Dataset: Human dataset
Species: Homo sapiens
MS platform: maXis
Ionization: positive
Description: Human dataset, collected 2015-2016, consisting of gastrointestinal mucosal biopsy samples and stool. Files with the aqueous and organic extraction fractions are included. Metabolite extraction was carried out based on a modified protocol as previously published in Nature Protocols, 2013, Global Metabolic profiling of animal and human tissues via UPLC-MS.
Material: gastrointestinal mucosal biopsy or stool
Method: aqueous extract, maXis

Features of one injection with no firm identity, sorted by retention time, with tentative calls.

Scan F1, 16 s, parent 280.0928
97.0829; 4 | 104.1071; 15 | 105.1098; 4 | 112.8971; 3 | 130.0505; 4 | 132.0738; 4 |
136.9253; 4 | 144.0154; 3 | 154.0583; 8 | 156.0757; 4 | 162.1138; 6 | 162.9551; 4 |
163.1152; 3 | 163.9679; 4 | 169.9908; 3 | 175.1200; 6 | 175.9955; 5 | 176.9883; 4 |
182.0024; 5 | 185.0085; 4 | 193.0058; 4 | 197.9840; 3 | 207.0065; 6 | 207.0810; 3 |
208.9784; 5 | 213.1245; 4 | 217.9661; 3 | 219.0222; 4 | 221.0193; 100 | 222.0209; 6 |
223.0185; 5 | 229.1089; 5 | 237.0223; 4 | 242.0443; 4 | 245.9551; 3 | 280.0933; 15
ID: Fragments: 221.0193 C5H11NaO6P+, 130.0505 C5H8NO3+, 104.1071 C5H14NO+. [M+Na]+ of C8H20NO6P; best candidate, uncertain: Glycero-3-phosphocholine, C[N+](C)(C)CCOP(=O)([O-])OCC(O)CO. Estimated probability 0.58.
Ranked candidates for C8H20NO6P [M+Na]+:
58% Glycero-3-phosphocholine, C[N+](C)(C)CCOP(=O)([O-])OCC(O)CO
12% beta-glycerylphosphocholine, C[N+](C)(C)CCOP(=O)([O-])OC(CO)CO
30% none of these

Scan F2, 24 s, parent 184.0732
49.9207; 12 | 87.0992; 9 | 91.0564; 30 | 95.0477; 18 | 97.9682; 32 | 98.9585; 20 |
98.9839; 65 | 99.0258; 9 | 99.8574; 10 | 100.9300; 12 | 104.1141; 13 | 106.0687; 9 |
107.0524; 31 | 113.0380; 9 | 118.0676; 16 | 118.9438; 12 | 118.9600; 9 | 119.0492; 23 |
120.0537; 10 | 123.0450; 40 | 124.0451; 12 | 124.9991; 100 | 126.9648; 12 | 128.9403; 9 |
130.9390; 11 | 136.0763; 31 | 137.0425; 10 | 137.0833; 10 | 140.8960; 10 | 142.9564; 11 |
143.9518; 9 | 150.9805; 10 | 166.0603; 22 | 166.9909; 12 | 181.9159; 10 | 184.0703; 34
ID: Main product ions: 124.9991 C2H6O4P+, 98.9839 H4O4P+. Tentative composition C5H15NO4P+. Possibly formed in the source. Some main peaks are unassigned, so the spectrum may be mixed.

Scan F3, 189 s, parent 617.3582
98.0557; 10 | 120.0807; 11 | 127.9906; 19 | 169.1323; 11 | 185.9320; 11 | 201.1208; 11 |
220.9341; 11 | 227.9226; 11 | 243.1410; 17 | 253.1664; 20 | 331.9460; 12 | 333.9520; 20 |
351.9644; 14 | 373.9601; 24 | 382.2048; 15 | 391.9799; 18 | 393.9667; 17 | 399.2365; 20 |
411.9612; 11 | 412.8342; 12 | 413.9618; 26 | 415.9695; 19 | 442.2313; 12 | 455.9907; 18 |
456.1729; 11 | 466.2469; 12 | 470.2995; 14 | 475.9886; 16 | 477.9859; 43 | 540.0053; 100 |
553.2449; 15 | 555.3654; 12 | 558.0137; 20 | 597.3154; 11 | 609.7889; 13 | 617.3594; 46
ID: Tentative composition C26H49N8O9+. A better scan would help confirm this. Some main peaks are unassigned, so the spectrum may be mixed.

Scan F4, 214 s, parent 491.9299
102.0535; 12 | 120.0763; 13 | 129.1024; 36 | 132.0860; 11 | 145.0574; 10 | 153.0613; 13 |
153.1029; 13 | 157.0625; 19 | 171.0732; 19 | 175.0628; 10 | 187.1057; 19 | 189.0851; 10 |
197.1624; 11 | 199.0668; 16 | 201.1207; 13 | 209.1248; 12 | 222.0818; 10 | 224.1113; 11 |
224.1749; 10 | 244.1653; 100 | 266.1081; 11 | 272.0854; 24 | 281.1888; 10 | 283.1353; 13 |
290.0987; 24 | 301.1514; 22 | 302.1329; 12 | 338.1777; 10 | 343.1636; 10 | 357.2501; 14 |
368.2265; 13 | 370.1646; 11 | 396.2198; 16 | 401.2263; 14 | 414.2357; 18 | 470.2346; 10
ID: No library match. No confident formula. Fragments with one fitting formula: 153.1029 C8H13N2O+, 102.0535 C4H8NO2+.

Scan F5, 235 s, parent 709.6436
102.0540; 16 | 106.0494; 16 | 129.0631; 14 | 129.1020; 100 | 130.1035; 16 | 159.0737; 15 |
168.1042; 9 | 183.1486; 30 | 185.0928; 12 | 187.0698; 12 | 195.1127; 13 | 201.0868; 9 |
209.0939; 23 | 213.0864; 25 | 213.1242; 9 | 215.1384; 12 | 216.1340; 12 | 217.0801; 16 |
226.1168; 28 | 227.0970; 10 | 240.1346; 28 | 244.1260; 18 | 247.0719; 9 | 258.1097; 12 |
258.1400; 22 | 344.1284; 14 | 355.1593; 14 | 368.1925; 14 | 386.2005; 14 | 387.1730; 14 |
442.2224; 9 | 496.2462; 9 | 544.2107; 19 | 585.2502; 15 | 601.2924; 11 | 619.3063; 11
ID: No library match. No confident formula. Fragments with one fitting formula: 106.0494 C3H8NO3+, 102.0540 C4H8NO2+.

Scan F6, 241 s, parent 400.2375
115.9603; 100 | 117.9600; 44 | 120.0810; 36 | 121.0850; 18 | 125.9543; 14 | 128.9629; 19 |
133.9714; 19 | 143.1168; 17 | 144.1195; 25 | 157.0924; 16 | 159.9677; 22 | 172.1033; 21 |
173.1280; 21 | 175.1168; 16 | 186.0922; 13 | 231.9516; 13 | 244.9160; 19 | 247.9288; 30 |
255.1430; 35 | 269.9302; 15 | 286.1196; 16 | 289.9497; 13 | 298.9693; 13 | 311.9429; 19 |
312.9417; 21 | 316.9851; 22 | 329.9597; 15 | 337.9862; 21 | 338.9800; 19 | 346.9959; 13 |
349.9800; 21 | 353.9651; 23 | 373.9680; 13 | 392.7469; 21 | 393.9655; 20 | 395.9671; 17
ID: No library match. No confident formula. Fragments with one fitting formula: 121.0850 C5H13O3+, 120.0810 C8H10N+. Possible markers: 120.0810 (phenylalanine immonium).

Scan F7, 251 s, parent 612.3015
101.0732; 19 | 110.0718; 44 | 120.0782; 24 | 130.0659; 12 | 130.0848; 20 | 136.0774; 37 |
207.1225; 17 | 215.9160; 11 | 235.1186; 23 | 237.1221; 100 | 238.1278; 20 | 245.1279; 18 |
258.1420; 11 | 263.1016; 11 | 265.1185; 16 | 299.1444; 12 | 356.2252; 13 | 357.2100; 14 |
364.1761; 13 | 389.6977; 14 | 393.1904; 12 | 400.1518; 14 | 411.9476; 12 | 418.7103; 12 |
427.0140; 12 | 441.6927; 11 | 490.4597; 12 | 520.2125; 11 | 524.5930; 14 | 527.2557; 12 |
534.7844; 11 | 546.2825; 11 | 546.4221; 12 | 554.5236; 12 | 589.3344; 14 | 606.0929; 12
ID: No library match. No confident formula. Fragments with one fitting formula: 130.0659 C9H8N+.

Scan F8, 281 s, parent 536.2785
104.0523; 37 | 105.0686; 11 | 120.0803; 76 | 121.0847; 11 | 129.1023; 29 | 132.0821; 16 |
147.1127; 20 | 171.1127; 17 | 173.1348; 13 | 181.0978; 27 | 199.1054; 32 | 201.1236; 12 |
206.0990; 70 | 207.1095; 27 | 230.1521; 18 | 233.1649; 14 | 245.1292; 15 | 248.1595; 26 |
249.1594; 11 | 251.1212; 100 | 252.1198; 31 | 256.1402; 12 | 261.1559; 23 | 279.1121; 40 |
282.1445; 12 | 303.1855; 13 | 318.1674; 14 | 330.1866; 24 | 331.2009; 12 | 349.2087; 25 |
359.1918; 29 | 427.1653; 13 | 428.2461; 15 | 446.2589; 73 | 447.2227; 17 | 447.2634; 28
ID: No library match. No confident formula. Fragments with one fitting formula: 120.0803 C8H10N+. Possible markers: 120.0803 (phenylalanine immonium).

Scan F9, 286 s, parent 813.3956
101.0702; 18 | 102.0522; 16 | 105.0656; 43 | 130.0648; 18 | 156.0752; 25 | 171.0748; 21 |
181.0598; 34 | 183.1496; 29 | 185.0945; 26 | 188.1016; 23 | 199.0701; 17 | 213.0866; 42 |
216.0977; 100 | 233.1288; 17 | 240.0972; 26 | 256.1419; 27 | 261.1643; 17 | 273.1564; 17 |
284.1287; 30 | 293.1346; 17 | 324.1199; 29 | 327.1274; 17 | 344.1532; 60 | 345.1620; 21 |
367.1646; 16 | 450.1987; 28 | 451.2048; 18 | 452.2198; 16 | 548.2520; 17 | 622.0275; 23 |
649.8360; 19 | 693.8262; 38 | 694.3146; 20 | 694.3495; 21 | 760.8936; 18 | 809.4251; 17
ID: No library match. No confident formula. Fragments with one fitting formula: 130.0648 C9H8N+, 101.0702 C4H9N2O+. Possible markers: 130.0648 (indole methylene).

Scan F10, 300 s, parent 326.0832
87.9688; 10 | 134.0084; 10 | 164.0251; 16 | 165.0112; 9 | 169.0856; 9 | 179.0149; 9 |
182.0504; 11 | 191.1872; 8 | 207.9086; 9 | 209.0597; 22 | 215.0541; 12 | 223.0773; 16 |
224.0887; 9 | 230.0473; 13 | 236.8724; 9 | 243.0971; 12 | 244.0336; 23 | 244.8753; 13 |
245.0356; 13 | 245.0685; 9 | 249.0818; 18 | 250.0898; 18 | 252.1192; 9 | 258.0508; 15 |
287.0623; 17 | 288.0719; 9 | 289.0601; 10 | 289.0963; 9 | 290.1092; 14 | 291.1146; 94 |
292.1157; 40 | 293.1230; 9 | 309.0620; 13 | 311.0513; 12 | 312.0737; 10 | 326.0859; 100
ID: Assigned ions: 290.1092 C18H13FN3+, 249.0818 C16H10FN2+, 244.0336 C14H8ClFN+, 230.0473 C12H9ClN3+. [M+H]+ of C18H13ClFN3; best candidate, uncertain: Midazolam, Cc1ncc2n1-c1ccc(Cl)cc1C(c1ccccc1F)=NC2. Estimated probability 0.58.
Ranked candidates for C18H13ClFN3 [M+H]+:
58% Midazolam, Cc1ncc2n1-c1ccc(Cl)cc1C(c1ccccc1F)=NC2
42% none of these

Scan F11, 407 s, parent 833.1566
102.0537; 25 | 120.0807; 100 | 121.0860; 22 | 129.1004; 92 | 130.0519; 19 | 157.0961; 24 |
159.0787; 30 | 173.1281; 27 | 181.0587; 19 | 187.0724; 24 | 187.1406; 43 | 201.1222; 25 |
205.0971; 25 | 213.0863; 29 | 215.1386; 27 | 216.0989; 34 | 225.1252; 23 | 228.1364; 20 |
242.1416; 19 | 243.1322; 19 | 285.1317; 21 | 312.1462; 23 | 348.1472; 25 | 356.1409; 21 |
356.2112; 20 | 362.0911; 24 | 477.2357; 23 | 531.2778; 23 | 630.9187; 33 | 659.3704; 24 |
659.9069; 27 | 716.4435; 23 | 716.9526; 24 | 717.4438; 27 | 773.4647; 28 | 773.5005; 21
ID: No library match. No confident formula. Fragments with one fitting formula: 120.0807 C8H10N+, 102.0537 C4H8NO2+. Possible markers: 120.0807 (phenylalanine immonium).

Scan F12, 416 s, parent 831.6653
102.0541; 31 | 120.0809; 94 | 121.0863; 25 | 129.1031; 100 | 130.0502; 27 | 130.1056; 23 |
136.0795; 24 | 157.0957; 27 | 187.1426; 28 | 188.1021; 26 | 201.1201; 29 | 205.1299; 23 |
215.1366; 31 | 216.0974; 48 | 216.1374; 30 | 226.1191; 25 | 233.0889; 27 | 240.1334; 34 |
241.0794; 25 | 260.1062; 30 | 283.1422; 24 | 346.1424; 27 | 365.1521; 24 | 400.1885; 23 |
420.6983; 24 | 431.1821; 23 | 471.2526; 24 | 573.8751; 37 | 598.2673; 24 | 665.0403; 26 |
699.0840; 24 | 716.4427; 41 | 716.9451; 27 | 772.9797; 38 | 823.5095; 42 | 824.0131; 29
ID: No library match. No confident formula. Fragments with one fitting formula: 129.1031 C6H13N2O+, 120.0809 C8H10N+, 102.0541 C4H8NO2+. Possible markers: 120.0809 (phenylalanine immonium).

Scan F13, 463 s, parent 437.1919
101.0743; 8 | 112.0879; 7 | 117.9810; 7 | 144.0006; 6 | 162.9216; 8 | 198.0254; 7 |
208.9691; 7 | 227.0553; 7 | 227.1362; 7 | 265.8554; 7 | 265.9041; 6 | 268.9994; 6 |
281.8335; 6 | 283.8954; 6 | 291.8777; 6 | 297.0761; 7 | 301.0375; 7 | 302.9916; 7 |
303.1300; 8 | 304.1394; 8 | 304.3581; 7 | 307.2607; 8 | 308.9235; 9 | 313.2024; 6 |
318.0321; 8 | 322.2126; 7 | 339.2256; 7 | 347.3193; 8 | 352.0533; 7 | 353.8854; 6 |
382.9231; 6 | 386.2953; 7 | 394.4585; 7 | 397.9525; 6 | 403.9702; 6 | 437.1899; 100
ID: Tentative composition C24H30NaO6+. A better scan would help confirm this.

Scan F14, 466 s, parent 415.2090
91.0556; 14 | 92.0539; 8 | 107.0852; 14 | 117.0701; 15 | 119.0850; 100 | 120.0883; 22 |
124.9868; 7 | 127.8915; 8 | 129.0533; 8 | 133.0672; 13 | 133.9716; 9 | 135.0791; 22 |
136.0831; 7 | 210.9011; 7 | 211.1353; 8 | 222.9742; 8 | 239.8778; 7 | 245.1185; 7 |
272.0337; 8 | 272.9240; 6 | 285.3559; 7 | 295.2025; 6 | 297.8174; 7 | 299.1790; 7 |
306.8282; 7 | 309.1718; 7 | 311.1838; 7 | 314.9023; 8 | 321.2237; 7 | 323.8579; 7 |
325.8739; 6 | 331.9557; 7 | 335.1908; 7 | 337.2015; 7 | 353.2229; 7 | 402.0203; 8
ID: [M+Na]+ of C22H32O6; a weak lead is CC(=O)OCC(=CC(=O)O)CCC1C(C=O)=CC(O)C2C(C)(C)CCCC12C or something close to it. A better scan would help confirm this. Estimated probability 0.60.
Ranked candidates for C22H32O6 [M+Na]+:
36% CC(=O)OCC(=CC(=O)O)CCC1C(C=O)=CC(O)C2C(C)(C)CCCC12C
64% none of these

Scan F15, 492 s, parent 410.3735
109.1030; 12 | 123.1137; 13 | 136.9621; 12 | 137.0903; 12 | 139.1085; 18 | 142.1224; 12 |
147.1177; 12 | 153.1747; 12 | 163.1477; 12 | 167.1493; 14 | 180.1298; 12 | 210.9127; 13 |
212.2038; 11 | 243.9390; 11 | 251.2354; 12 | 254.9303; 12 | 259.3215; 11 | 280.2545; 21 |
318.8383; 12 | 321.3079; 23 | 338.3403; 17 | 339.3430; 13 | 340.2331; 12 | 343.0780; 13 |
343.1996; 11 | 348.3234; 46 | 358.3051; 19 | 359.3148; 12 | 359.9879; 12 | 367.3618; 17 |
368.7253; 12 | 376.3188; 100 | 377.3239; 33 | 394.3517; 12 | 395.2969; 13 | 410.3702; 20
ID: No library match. No confident formula. Fragments with one fitting formula: 163.1477 C12H19+.

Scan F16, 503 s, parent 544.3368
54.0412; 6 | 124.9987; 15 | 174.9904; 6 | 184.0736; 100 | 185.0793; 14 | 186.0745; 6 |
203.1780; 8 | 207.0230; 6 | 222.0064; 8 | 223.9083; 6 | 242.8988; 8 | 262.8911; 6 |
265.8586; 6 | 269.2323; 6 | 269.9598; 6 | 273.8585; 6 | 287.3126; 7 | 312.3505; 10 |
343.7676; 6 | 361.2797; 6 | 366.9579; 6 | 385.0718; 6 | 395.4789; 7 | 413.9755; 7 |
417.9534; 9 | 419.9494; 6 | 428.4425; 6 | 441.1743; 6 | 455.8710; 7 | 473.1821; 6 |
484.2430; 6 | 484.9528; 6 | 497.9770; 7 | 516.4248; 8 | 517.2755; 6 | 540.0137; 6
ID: Peaks explained: 203.1780 C15H23+, 186.0745 C8H12NO4+, 124.9987 C2H6O4P+. C28H51NO7P+; most likely C28H50NO7P as [M+H]+. No structure assigned. Class: Glycerophospholipids. Estimated probability 0.76.
